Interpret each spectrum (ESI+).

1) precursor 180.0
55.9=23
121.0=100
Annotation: Reads as inorganic or metal-containing ion. This scan alone may not settle the call. tR 498 s.

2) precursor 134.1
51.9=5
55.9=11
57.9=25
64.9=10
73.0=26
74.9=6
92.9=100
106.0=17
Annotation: Reads as inorganic or metal-containing ion. This scan alone may not settle the call. tR 488 s.

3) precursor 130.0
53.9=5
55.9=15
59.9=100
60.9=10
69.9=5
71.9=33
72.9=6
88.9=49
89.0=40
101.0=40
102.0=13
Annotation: Reads as inorganic or metal-containing ion. This scan alone may not settle the call. tR 489 s.

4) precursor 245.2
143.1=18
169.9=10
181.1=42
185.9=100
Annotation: Reads as inorganic or metal-containing ion. This scan alone may not settle the call. tR 496 s.

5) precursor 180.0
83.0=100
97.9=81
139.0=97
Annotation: Reads as inorganic or metal-containing ion. This scan alone may not settle the call. tR 491 s.

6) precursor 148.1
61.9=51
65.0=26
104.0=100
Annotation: Reads as inorganic or metal-containing ion. This scan alone may not settle the call. tR 488 s.

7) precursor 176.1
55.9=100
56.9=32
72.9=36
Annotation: Reads as inorganic or metal-containing ion. This scan alone may not settle the call. tR 499 s.

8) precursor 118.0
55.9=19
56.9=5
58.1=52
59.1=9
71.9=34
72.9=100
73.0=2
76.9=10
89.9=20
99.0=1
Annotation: Reads as inorganic or metal-containing ion. This scan alone may not settle the call. tR 493 s.

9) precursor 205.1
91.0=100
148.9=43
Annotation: Reads as inorganic or metal-containing ion. This scan alone may not settle the call. tR 501 s.

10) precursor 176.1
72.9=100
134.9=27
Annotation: Reads as inorganic or metal-containing ion. This scan alone may not settle the call. tR 495 s.

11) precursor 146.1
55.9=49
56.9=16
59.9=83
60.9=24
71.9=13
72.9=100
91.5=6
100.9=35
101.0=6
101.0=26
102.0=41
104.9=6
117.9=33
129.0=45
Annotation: Reads as inorganic or metal-containing ion. This scan alone may not settle the call. tR 498 s.

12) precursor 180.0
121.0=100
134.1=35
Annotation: Reads as inorganic or metal-containing ion. This scan alone may not settle the call. tR 487 s.

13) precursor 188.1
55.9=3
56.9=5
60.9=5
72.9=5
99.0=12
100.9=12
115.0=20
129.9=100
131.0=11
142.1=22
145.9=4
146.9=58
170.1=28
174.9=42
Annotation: Reads as inorganic or metal-containing ion. This scan alone may not settle the call. tR 487 s.

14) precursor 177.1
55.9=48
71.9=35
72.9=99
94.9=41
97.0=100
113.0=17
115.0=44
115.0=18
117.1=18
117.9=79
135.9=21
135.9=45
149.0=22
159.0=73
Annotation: Reads as inorganic or metal-containing ion. This scan alone may not settle the call. tR 505 s.

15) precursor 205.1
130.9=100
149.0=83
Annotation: Reads as inorganic or metal-containing ion. This scan alone may not settle the call. tR 498 s.

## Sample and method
Acquired on: ABI Sciex 5600 TripleTOF
Preparation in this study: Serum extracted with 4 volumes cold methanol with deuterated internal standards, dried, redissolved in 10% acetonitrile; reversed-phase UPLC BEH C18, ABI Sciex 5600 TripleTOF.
Run type: standard
This injection: chromatography: Reversed phase; ACQUITY UPLC BEH C18 (100 x 2.1mm,1.7um); material: Blood (serum)
Project: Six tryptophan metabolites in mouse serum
